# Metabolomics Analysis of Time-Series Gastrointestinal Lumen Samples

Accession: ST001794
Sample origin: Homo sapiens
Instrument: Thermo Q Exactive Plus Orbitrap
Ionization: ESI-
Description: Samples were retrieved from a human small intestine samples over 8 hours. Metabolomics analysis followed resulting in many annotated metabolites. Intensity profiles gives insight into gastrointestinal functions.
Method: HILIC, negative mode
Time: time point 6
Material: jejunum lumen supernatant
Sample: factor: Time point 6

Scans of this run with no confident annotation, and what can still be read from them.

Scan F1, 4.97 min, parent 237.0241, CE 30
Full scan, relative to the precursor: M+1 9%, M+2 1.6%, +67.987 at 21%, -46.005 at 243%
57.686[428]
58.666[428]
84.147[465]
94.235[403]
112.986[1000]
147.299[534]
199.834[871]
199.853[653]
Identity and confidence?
Tentative composition C7H9O9-. Another ion of the same compound would help confirm this. Much of the strong signal is not assigned to this ion.

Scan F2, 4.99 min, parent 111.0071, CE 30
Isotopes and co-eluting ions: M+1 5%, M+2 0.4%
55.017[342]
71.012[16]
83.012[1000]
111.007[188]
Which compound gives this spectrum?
Likely formula C5H4O3 ([M-H]-, ion C5H3O3-). This scan alone may not settle the call. Estimated probability 0.79.
Peaks: 55.017 C3H3O- loss of C2O2; 83.012 C4H3O2- loss of CO; 111.007 precursor
Candidates for C5H4O3 [M-H]-, with the chance of each: 0.26 3-hydroxy-2H-pyran-2-one, O=c1occcc1O; 0.04 3-Hydroxy-4H-pyran-4-one, O=c1ccocc1O; 0.70 other

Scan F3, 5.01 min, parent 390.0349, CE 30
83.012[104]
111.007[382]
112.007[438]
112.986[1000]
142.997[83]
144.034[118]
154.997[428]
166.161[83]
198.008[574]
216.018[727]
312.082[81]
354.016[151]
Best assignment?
Candidate ion formulas, none certain: C18H13ClNO7- 0.25; C17H13NO8P- 0.21. Low-mass fragments fit 142.997 C5H3O5-.

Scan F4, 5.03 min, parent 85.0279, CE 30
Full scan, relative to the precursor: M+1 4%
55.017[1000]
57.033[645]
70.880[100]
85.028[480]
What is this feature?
Likely formula C4H6O2 ([M-H]-, ion C4H5O2-). This scan alone may not settle the call. Estimated probability 0.92.
Peaks: 55.017 C3H3O- loss of CH2O; 57.033 C3H5O- loss of CO; 85.028 precursor
Candidates for C4H6O2 [M-H]-, with the chance of each: 0.31 Methacrylic acid, C=C(C)C(=O)O; 0.15 1,4-Butynediol, OCC#CCO; 0.11 Crotonic acid, CC=CC(=O)O; 0.06 buta-2,3-diene-1,2-diol, C=C=C(O)CO; 0.04 Cyclopropane carboxylic acid, O=C(O)C1CC1; 0.33 other

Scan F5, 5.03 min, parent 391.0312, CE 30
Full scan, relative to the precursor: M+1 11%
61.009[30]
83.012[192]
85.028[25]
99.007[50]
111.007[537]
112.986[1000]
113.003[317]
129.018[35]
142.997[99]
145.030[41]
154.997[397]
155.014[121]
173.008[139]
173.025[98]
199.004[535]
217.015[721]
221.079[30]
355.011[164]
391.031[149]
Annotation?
Neutral losses: 2 H2O to 355.011. Low-mass fragments fit 142.997 C5H3O5-.

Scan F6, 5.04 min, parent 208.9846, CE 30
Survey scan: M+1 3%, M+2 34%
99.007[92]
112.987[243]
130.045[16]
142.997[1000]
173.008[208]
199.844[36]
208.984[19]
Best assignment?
[M+Cl]- of C6H6O6, probably Dehydroascorbic acid, O=C1OC(C(O)CO)C(=O)C1=O. Estimated probability 0.80.
Peaks: 99.007 C4H3O3- loss of C2H3ClO3; 112.987 C4HO4- (piece *C1OC(=O)C(=O)C1=O); 142.997 C5H3O5- (piece *C(O)C1OC(=O)C(=O)C1=O); 173.008 C6H5O6- loss of HCl; 208.984 precursor
Candidates for C6H6O6 [M+Cl]-, with the chance of each: 0.80 Dehydroascorbic acid, O=C1OC(C(O)CO)C(=O)C1=O; 0.20 other

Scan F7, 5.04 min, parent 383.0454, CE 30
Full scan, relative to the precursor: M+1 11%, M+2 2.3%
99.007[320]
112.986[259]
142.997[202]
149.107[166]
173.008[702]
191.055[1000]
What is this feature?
Candidate ion formulas, none certain: C11H16N2O11P- 0.45. Low-mass fragments fit 142.997 C5H3O5-.

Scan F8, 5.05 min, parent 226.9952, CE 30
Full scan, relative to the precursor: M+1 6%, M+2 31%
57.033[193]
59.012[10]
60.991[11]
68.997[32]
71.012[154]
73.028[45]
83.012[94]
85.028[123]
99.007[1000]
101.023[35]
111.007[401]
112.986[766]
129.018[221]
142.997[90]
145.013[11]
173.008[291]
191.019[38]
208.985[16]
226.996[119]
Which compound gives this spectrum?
Likely formula C6H9ClO7 ([M-H]-, ion C6H8ClO7-). Estimated probability 0.81.
Peaks: 57.033 C3H5O- loss of C3H3ClO6; 71.012 C3H3O2- loss of C3H5ClO5; 73.028 C3H5O2- loss of C3H3ClO5; 83.012 C4H3O2- loss of C2H5ClO5; 85.028 C4H5O2- loss of C2H3ClO5; 99.007 C4H3O3- loss of C2H5ClO4; 111.007 C5H3O3- loss of CH5ClO4; 112.986 C4HO4- loss of C2H7ClO3; 129.018 C5H5O4- loss of CH3ClO3; 142.997 C5H3O5- loss of CH5ClO2; 173.008 C6H5O6- loss of H3ClO; 226.996 precursor
Candidates, with the chance of each: 0.08 O=C1OC(C(O)CO)C2(O)OC12O as [M+Cl]-; 0.07 5-[(1S)-1,2-dihydroxyethyl]-4-hydroperoxyoxolane-2,3-dione, O=C1OC(C(O)CO)C(OO)C1=O as [M+Cl]-; 0.06 5-[(1S)-1,2-dihydroxyethyl]-3,3-dihydroxyoxolane-2,4-dione, O=C1OC(C(O)CO)C(=O)C1(O)O as [M+Cl]-; 0.04 O=C(O)C(O)C(O)C(Cl)C(O)C(=O)O as [M-H]- (in silico); 0.75 other

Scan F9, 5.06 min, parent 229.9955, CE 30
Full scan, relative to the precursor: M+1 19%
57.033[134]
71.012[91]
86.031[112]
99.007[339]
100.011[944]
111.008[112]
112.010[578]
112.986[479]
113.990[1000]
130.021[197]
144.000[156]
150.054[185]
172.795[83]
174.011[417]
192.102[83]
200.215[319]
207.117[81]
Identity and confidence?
Low-mass fragments fit 71.012 C3H3O2-.

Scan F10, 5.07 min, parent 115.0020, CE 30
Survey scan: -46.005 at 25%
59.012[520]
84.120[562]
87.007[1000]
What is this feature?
Tentative composition C4H3O4-. Estimated probability 0.66.
Peaks: 59.012 C2H3O2- loss of C2O2; 87.007 C3H3O3- loss of CO

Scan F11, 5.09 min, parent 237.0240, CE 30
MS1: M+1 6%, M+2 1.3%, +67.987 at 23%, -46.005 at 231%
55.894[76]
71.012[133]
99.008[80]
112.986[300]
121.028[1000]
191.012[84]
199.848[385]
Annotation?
Ion formula C7H9O9-; adduct and structure open. Another ion of the same compound would help confirm this. Much of the strong signal is not assigned to this ion.

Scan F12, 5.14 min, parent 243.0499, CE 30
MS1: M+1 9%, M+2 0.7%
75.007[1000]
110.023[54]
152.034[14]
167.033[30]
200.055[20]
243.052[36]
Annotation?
Candidate ion formulas, none certain: C11H7N4O3- 0.62. The first would be C11H8N4O3 as [M-H]-. Low-mass fragments fit 75.007 C2H3O3-.

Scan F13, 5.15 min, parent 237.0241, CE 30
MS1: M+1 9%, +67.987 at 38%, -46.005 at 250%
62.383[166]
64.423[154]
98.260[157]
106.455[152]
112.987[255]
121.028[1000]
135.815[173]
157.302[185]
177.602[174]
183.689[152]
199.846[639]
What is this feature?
Ion formula C7H9O9-; adduct and structure open. Another ion of the same compound would help confirm this. Much of the strong signal is not assigned to this ion.

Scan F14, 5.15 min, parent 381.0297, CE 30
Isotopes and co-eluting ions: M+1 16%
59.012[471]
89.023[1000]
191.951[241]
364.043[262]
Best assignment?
[M-H]- of C12H14O14; best candidate, uncertain: 2,3-bis(1,2-dicarboxyethoxy)butanedioic acid, O=C(O)CC(OC(C(=O)O)C(OC(CC(=O)O)C(=O)O)C(=O)O)C(=O)O. Estimated probability 0.55.
Peaks: 59.012 C2H3O2-; 89.023 C3H5O3-

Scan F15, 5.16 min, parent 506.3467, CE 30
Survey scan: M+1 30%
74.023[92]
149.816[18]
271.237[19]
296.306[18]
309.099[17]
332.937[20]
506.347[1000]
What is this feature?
Likely formula C29H49NO6 ([M-H]-, ion C29H48NO6-). Class: Steroids and steroid derivatives. This scan alone may not settle the call. Estimated probability 0.70.
Peaks: 74.023 C2H4NO2-; 506.347 precursor
